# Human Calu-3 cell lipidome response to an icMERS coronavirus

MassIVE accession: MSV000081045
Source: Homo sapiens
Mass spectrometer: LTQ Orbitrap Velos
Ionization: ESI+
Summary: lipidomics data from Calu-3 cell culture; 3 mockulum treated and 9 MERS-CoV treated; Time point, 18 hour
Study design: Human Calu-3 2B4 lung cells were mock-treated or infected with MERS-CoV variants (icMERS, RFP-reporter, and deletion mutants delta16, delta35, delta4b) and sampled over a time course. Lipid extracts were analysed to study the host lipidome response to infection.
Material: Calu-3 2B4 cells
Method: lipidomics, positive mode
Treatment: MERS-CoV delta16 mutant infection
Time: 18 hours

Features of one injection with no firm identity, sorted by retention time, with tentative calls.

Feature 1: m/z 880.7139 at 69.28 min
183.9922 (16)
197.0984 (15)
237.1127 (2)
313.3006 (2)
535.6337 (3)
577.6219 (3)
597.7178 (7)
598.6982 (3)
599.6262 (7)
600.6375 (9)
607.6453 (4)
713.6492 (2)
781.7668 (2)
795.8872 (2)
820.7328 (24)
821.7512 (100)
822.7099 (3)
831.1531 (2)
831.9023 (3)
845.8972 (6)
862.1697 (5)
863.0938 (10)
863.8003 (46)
Ion formula probably C52H99NO7P+. This scan alone may not settle the call.

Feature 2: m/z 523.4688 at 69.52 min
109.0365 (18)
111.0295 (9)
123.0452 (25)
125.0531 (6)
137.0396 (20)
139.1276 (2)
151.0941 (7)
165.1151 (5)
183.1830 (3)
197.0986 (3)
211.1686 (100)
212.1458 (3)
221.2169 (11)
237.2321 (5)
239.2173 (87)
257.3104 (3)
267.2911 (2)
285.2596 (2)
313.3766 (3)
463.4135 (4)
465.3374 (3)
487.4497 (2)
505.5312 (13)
The ion is C33H63O4+. This scan alone may not settle the call.

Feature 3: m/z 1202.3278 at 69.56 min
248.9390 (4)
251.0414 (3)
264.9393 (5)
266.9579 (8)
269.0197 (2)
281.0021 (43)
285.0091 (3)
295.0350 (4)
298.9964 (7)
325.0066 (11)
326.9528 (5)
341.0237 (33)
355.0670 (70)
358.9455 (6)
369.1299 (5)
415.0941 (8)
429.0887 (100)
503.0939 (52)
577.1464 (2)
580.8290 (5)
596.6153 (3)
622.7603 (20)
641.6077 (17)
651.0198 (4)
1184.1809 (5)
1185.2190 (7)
Reads as siloxane background ion. This scan alone may not settle the call.

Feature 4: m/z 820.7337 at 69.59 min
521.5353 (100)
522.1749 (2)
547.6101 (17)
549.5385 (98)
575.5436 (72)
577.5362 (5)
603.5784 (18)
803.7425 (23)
Ion formula probably C51H98NO6+. This scan alone may not settle the call.

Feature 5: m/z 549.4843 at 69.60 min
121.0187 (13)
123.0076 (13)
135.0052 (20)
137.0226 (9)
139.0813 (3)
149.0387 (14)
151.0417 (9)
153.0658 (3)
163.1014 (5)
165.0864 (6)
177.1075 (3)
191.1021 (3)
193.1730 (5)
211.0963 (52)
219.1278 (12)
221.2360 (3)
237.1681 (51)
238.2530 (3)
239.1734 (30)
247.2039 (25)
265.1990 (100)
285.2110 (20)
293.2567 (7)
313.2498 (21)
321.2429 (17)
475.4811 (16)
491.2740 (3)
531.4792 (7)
The ion is C35H65O4+. This scan alone may not settle the call.

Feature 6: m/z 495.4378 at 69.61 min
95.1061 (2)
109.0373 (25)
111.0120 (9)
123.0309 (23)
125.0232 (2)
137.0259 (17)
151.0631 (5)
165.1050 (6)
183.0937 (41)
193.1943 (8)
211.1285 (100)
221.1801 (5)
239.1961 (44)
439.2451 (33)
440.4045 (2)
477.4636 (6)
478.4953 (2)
The ion is C31H59O4+. This scan alone may not settle the call. Much of the strong signal is not assigned to this ion.

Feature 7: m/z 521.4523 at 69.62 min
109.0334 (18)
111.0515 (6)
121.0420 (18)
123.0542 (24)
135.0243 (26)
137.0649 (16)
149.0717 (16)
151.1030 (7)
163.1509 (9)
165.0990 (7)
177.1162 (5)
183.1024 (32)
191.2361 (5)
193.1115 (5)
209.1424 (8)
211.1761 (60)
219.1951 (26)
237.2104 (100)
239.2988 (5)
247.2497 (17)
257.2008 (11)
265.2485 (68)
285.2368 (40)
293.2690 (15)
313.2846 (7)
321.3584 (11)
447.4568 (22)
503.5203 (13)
The ion is C33H61O4+. This scan alone may not settle the call.

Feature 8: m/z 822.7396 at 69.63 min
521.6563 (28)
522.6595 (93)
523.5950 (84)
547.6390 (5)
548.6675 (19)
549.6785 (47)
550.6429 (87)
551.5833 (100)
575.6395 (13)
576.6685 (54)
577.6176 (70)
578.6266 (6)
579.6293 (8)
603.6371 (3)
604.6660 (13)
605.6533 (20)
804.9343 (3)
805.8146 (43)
Ion formula probably C51H98NO6+. What was isolated is the M+2 isotope of that ion.

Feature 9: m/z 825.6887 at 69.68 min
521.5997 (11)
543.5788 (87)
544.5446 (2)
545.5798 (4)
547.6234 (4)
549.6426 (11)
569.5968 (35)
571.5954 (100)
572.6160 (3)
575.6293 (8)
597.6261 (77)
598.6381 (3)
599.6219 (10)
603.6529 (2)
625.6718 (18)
The ion is C51H94NaO6+. This scan alone may not settle the call.

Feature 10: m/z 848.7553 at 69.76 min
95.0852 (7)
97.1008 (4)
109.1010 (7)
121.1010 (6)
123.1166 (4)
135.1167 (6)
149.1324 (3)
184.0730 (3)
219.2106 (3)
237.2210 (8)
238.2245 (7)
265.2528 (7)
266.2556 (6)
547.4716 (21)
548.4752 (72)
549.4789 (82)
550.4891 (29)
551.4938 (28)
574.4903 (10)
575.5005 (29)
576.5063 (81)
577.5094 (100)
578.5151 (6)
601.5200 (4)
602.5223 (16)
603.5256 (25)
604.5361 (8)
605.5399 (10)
Ion formula probably C53H100NO6+. What was isolated is the M+2 isotope of that ion.

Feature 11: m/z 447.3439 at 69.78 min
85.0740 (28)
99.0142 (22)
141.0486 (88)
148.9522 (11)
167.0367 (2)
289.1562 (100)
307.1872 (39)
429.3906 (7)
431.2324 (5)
Ion formula probably C28H47O4+. This scan alone may not settle the call. Much of the strong signal is not assigned to this ion.

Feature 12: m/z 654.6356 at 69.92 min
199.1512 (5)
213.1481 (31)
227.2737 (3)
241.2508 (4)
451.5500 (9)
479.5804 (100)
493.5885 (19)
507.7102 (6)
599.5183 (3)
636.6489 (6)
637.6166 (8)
Ion formula probably C41H84NO4+.

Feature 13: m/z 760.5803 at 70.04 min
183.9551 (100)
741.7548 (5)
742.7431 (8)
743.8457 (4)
Ion formula probably C42H83NO8P+. Class: Glycerophospholipids.

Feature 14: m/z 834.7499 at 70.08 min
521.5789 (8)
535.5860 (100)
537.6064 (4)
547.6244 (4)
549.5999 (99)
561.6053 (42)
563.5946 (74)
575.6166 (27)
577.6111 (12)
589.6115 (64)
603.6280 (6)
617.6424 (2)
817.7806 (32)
Ion formula probably C52H100NO6+. This scan alone may not settle the call.

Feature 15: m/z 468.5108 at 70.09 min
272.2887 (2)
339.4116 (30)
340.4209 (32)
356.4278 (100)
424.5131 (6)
The ion is C31H66NO+. This scan alone may not settle the call.

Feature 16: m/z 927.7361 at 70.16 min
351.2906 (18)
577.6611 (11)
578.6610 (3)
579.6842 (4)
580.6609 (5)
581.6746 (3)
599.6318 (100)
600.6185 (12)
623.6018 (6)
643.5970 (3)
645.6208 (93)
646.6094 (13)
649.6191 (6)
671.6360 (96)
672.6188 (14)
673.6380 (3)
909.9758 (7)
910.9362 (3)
The ion is C59H100NaO6+. This scan alone may not settle the call.

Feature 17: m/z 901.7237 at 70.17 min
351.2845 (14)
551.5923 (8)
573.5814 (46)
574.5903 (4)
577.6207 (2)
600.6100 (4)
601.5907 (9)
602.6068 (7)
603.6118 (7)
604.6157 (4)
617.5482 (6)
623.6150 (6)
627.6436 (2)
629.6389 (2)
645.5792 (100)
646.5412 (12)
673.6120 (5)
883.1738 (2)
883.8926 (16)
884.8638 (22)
Ion formula probably C57H98NaO6+. This scan alone may not settle the call.

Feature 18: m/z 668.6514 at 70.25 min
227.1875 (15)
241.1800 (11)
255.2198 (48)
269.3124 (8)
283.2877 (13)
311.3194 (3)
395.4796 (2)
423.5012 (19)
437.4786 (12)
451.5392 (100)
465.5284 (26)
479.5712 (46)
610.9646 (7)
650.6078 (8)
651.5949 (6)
Ion formula probably C42H86NO4+.

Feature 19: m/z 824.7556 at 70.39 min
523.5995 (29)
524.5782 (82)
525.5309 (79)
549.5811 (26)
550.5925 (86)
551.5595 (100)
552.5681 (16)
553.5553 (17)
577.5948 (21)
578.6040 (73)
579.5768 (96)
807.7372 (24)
Ion formula probably C51H100NO6+. What was isolated is the M+2 isotope of that ion.
